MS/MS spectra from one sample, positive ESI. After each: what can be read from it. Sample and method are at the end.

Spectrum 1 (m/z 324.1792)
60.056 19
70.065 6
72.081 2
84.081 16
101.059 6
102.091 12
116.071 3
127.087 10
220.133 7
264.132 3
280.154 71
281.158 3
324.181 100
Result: Tentative formulas, best first: C17H26NO5+ (60% of fragment height). By mass alone: 127.087 C6H11N2O+, 102.091 C5H12NO+, 101.059 C5H9O2+, 84.081 C5H10N+, 70.065 C4H8N+. Possible markers: 84.081 (lysine or pipecolate immonium). Retention time: 32 s.

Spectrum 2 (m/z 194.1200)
58.066 16 C3H8N+ loss of C8H8O2
107.049 5 C7H7O+ loss of C4H9NO
125.015 8
135.044 57 C8H7O2+ loss of C3H9N
151.031 12
194.117 100 precursor
Result: Likely formula C11H15NO2 ([M+H]+, ion C11H16NO2+). Retention time: 37 s.
Possible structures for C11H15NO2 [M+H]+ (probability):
- Butyl 4-aminobenzoate, CCCCOC(=O)c1ccc(N)cc1: 0.19
- pentyl pyridine-4-carboxylate, CCCCCOC(=O)c1ccncc1: 0.04
- other: 0.77

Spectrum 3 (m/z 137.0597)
56.050 4
56.965 11
67.054 25 C5H7+ loss of C3H2O2
69.034 5 C4H5O+ loss of C4H4O
70.095 4
70.942 5
78.950 9
79.054 26 C6H7+ loss of C2H2O2
81.033 9 C5H5O+ loss of C3H4O
81.070 61 C6H9+ loss of C2O2
91.054 71 C7H7+ loss of CH2O2
93.070 5 C7H9+ loss of CO2
94.029 7
94.065 6
95.049 9 C6H7O+ loss of C2H2O
96.044 30
108.044 24
109.065 57 C7H9O+ loss of CO
110.060 8
114.971 80
119.049 12 C8H7O+ loss of H2O
122.037 6
137.059 100 precursor
Result: Ion formula C8H9O2+; adduct and structure open. Retention time: 37 s.
Possible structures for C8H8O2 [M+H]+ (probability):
- Phenylacetic acid, O=C(O)Cc1ccccc1: 0.13
- 5-[(E)-but-2-enylidene]furan-2-one, CC=CC=C1C=CC(=O)O1: 0.03
- other: 0.84

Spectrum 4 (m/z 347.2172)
70.065 9 C4H8N+
72.081 7 C4H10N+
84.081 100 C5H10N+
95.086 6 C7H11+
114.075 7
130.086 68 C6H12NO2+
136.062 9
158.118 11 C8H16NO2+ loss of C8H15NO4
179.859 7
252.206 10
271.007 9
287.195 41 C14H27N2O4+ loss of C2H4O2
323.824 8
347.218 80 precursor
Result: Likely formula C16H30N2O6 ([M+H]+, ion C16H31N2O6+). Class: Carboxylic acids and derivatives. Retention time: 36 s.

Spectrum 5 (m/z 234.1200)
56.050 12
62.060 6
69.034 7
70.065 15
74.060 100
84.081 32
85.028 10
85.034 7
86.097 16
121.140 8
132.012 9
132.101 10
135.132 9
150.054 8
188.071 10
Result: By mass alone: 86.097 C5H12N+, 85.028 C4H5O2+, 84.081 C5H10N+, 74.060 C3H8NO+, 70.065 C4H8N+, 69.034 C4H5O+, 62.060 C2H8NO+, 56.050 C3H6N+. Possible markers: 86.097 (leucine or isoleucine immonium), 84.081 (lysine or pipecolate immonium). Retention time: 36 s.

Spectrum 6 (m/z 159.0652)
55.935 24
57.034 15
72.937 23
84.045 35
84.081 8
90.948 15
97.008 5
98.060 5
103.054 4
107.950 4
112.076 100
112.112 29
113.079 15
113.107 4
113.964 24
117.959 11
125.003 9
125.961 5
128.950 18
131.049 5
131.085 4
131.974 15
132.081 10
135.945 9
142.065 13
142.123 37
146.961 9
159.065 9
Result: Best ion formula, uncertain: C7H11O4+. This scan alone may not settle the call. Much of the strong signal is not assigned to this ion. Retention time: 33 s.

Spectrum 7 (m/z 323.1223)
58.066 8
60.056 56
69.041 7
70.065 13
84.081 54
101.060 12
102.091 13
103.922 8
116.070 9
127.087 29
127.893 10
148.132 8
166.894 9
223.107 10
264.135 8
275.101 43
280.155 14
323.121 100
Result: By mass alone: 127.087 C6H11N2O+, 116.070 C5H10NO2+, 102.091 C5H12NO+, 101.060 C5H9O2+, 84.081 C5H10N+, 70.065 C4H8N+, 58.066 C3H8N+. Possible markers: 84.081 (lysine or pipecolate immonium), 70.065 (proline immonium). Retention time: 36 s.

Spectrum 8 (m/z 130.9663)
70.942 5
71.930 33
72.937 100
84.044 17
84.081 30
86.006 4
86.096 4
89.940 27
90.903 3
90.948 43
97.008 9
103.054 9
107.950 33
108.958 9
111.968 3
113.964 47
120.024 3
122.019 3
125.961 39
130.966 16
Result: Likely inorganic or metal-containing ion. Retention time: 33 s.

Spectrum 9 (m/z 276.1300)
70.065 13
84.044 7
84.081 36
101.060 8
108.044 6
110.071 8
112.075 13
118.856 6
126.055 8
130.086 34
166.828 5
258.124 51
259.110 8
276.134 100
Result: By mass alone: 130.086 C6H12NO2+, 126.055 C6H8NO2+, 110.071 C5H8N3+, 101.060 C5H9O2+, 84.081 C5H10N+, 84.044 C4H6NO+, 70.065 C4H8N+. Possible markers: 110.071 (histidine immonium), 84.081 (lysine or pipecolate immonium), 70.065 (proline immonium). Retention time: 33 s.

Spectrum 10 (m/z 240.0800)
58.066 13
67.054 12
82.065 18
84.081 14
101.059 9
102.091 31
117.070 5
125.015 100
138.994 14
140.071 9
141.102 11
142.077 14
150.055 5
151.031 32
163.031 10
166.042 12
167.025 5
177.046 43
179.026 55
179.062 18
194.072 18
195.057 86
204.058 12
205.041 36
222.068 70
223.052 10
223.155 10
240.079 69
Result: Reads as calcium adduct ion (CaC12H17ONa+). Retention time: 34 s.

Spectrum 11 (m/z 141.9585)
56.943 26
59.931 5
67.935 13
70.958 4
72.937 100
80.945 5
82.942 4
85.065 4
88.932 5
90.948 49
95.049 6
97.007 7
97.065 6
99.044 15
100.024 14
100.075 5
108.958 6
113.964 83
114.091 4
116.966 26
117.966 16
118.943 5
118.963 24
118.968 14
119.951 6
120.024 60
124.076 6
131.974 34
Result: Likely inorganic or metal-containing ion. Retention time: 36 s.

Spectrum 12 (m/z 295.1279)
58.040 3
70.065 5 C4H8N+
72.081 4 C4H10N+
82.065 4 C5H8N+
84.081 69 C5H10N+
86.060 8 C4H8NO+
101.060 7 C5H9O2+ loss of C9H10N2O3
120.081 23 C8H10N+ loss of C6H9NO5
122.071 6
123.079 23
129.102 7 C6H13N2O+ loss of C8H6O4
130.086 37 C6H12NO2+ loss of C8H7NO3
137.094 7
147.113 14 C6H15N2O2+ loss of C8H4O3
149.023 9 C8H5O3+ loss of C6H14N2O2
152.070 5 C8H10NO2+ loss of C6H9NO3
249.124 9 C13H17N2O3+ loss of CH2O2
249.196 4
259.295 4
277.117 8 C14H17N2O4+ loss of H2O
295.128 100 precursor
Result: Likely formula C14H18N2O5 ([M+H]+, ion C14H19N2O5+). Retention time: 32 s.
Possible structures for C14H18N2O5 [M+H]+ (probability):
- 2-[(5-amino-1-carboxypentyl)carbamoyl]benzoic acid, NCCCCC(NC(=O)c1ccccc1C(=O)O)C(=O)O: 0.33
- 2-[[(5S)-5-amino-5-carboxypentyl]carbamoyl]benzoic acid, NC(CCCCNC(=O)c1ccccc1C(=O)O)C(=O)O: 0.08
- other: 0.59

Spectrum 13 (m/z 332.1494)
55.055 6 C4H7+
70.065 6 C4H8N+
84.081 31 C5H10N+
87.044 5 C4H7O2+
101.060 9 C5H9O2+
128.071 6 C6H10NO2+
130.086 5 C6H12NO2+
164.071 8 C9H10NO2+ loss of C9H12O3
232.097 10 C13H14NO3+ loss of C5H8O2
273.757 6
332.148 100 precursor
Result: Best ion formula, uncertain: C18H22NO5+. This scan alone may not settle the call. Retention time: 36 s.

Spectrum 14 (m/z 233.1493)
56.050 6 C3H6N+ loss of C7H15NO4
70.066 10 C4H8N+ loss of C6H13NO4
74.060 100 C3H8NO+ loss of C7H13NO3
84.081 11 C5H10N+ loss of C5H11NO4
84.960 12
85.029 10 C4H5O2+ loss of C6H16N2O2
86.096 34 C5H12N+ loss of C5H9NO4
121.836 5
132.011 6
132.102 30 C6H14NO2+ loss of C4H7NO2
187.144 12 C9H19N2O2+ loss of CH2O2
188.071 24
204.934 8
215.085 6
216.124 7
233.150 8 precursor
Result: Likely formula C10H20N2O4 ([M+H]+, ion C10H21N2O4+). Retention time: 34 s.
Possible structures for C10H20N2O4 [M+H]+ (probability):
- Threonylleucine, CC(C)CC(NC(=O)C(N)C(C)O)C(=O)O: 0.30
- Thr-Ile, CCC(C)C(NC(=O)C(N)C(C)O)C(=O)O: 0.10
- other: 0.60

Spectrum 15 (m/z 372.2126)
55.897 3
65.089 5
70.065 6 C4H8N+
84.081 16 C5H10N+
86.048 4
109.993 4
110.071 36 C5H8N3+
121.052 4 C7H7NO+•
125.045 5 C3H9O5+
128.107 7 C7H14NO+
156.076 7 C6H10N3O2+
243.924 4
326.207 23 C16H28N3O4+ loss of CH2O2
372.212 100 precursor
Result: Ion formula C17H30N3O6+; adduct and structure open. This scan alone may not settle the call. Retention time: 35 s.

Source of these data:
Sample origin: Mus musculus
MS platform: Q Exactive
Preparation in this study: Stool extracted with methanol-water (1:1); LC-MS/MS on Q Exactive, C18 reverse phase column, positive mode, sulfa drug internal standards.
Time: surgery
Strain: C57BL/6N
Method: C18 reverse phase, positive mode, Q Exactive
Treatment: MV
Extract: methanol-water (1:1)
Material: stool
Latitude and longitude as deposited: 42.06 N, 87.67 W
Sleep: ad libitum
Title: ONR Primary - Stool
